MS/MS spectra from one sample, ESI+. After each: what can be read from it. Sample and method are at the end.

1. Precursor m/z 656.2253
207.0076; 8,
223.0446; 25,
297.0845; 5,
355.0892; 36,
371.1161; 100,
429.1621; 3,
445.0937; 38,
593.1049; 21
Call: Likely siloxane background ion. A better scan would help confirm this. Eluted at 1695 s.

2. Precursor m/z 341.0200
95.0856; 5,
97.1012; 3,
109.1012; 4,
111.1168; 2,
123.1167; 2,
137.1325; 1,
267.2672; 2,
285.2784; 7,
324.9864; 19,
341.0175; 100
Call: Small ions: 137.1325 C10H17+, 123.1167 C9H15+, 111.1168 C8H15+, 109.1012 C8H13+, 97.1012 C7H13+, 95.0856 C7H11+. Eluted at 1706 s.

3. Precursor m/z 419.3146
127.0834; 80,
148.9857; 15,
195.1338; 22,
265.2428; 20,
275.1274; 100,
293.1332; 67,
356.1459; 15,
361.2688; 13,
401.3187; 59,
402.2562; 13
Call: Tentative composition C26H43O4+. A better scan would help confirm this. Some main peaks are unassigned, so the spectrum may be mixed. Eluted at 1694 s.

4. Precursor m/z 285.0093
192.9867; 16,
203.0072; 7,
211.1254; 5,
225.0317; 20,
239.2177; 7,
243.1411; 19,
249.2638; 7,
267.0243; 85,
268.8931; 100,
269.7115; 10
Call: Likely inorganic or metal-containing ion. A better scan would help confirm this. Eluted at 1735 s.

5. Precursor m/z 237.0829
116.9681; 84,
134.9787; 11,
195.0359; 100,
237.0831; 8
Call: Likely calcium adduct ion: CaC8H21O3S+. Eluted at 1762 s.

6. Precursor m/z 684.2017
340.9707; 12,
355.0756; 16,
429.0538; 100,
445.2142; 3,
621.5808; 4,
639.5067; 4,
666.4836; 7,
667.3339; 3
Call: Likely siloxane background ion. A better scan would help confirm this. Eluted at 1693 s.

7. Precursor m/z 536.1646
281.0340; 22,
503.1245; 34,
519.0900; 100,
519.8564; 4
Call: Likely siloxane background ion. A better scan would help confirm this. Eluted at 1748 s.

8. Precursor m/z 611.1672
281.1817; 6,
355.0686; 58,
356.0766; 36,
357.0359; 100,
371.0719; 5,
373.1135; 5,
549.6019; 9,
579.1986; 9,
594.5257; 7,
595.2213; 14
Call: Likely siloxane background ion. A better scan would help confirm this. Eluted at 1714 s.

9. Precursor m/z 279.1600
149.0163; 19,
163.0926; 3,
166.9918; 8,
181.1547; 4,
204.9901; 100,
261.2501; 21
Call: Composition C16H23O4+; not identified further. A better scan would help confirm this. Some main peaks are unassigned, so the spectrum may be mixed. Eluted at 1775 s.

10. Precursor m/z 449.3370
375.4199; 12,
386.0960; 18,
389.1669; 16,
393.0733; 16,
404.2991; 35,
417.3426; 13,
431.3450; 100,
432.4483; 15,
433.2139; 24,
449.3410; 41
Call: Tentative composition C26H45N2O4+. A better scan would help confirm this. Some main peaks are unassigned, so the spectrum may be mixed. Eluted at 1791 s.

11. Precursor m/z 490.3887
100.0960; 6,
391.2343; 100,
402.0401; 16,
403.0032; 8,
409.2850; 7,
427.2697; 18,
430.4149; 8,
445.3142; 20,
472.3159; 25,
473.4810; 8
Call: Tentative composition C30H52NO4+. Some main peaks are unassigned, so the spectrum may be mixed. Eluted at 1799 s.

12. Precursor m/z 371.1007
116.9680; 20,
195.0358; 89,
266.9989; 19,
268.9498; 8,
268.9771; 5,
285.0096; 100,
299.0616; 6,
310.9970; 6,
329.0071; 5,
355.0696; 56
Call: Likely siloxane background ion. Eluted at 1705 s.

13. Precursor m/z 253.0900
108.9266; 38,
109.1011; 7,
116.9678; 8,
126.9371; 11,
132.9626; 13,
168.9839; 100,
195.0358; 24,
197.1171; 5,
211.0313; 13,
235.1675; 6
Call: Small ions: 109.1011 C8H13+. Eluted at 1809 s.

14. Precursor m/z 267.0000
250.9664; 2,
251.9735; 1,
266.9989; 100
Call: Likely inorganic or metal-containing ion. A better scan would help confirm this. Eluted at 1707 s.

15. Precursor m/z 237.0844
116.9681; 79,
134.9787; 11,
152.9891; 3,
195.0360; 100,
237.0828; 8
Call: Likely calcium adduct ion: CaC8H21O3S+. Eluted at 1830 s.

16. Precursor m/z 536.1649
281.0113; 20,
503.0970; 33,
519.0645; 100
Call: Likely siloxane background ion. A better scan would help confirm this. Eluted at 1808 s.

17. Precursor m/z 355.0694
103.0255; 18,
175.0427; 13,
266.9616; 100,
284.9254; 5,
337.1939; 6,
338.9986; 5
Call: Likely siloxane background ion. A better scan would help confirm this. Eluted at 1734 s.

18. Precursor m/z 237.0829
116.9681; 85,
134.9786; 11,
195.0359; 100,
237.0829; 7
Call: Likely calcium adduct ion: CaC8H21O3S+. Eluted at 1701 s.

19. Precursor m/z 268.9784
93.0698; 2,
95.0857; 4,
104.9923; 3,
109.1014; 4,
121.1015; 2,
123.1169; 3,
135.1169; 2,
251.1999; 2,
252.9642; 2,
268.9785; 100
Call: No annotation. Eluted at 1703 s.

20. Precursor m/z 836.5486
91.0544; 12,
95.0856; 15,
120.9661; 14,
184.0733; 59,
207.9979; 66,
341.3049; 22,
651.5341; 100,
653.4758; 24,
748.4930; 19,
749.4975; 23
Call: Small ions: 95.0856 C7H11+, 91.0544 C7H7+. Eluted at 1834 s.

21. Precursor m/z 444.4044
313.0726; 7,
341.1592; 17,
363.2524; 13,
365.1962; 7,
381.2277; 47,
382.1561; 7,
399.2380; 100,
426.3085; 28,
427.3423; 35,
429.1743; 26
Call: Tentative composition C26H54NO4+. A better scan would help confirm this. Some main peaks are unassigned, so the spectrum may be mixed. Eluted at 1852 s.

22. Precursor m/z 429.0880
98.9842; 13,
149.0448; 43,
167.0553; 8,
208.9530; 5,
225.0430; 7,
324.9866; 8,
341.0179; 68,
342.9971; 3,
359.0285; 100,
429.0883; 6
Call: Likely siloxane background ion. Eluted at 1714 s.

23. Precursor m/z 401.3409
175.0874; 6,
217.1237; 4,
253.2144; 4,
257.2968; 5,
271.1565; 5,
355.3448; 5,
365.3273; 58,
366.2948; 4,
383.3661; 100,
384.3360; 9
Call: Tentative composition C27H45O2+. A better scan would help confirm this. Some main peaks are unassigned, so the spectrum may be mixed. Eluted at 1761 s.

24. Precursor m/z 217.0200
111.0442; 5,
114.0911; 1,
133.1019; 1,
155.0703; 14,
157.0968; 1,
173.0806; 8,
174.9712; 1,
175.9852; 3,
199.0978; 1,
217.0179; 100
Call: Unknown. Eluted at 1819 s.

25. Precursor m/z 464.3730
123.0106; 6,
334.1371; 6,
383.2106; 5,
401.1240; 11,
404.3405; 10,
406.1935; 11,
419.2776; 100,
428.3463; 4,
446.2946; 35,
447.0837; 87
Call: Tentative composition C28H50NO4+. A better scan would help confirm this. Some main peaks are unassigned, so the spectrum may be mixed. Eluted at 1795 s.

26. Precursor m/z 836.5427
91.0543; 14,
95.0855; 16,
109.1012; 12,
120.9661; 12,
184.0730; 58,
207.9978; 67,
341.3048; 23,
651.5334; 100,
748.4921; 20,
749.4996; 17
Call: Tentatively the lipid PS 40:6 (C46H78NO10P, [M+H]+). Eluted at 1763 s.
Peak formulas, by exact mass: 91.0543 C7H7+ | 95.0855 C7H11+ | 109.1012 C8H13+ | 184.0730 C5H15NO4P+ | 341.3048 C21H41O3+ | 748.4921 C42H71NO8P+ (C4H8O2 lost)

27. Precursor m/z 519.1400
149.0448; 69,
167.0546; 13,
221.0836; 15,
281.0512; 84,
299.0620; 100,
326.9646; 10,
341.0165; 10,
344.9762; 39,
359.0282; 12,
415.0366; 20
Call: Unassigned. Eluted at 1870 s.

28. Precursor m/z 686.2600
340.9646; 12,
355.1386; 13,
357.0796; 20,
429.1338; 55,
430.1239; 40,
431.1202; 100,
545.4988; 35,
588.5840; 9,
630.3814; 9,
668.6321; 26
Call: Tentative formulas, best first: C26H44N3O18+ (score 0.21, explains 58%); C38H40NO11+ (score 0.11, explains 54%). Eluted at 1722 s.

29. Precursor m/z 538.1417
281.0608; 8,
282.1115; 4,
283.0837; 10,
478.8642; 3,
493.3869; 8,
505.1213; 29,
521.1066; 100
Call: Tentative formulas, best first: C24H25N3NaO10+ (score 0.25, explains 67%). Eluted at 1756 s.

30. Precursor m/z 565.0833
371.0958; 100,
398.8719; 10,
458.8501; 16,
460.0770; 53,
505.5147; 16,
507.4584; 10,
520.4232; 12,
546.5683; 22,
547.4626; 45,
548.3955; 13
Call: Tentative composition C16H27N2O16P2+. Eluted at 1685 s.

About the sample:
Species: Mus musculus
MS platform: LTQ Orbitrap Velos
Preparation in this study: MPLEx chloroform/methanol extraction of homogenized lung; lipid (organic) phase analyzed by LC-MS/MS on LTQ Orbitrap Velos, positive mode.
This injection: time: 1 days; method: lipidomics LC-MS/MS positive mode, LTQ Orbitrap Velos; material: lung
Study: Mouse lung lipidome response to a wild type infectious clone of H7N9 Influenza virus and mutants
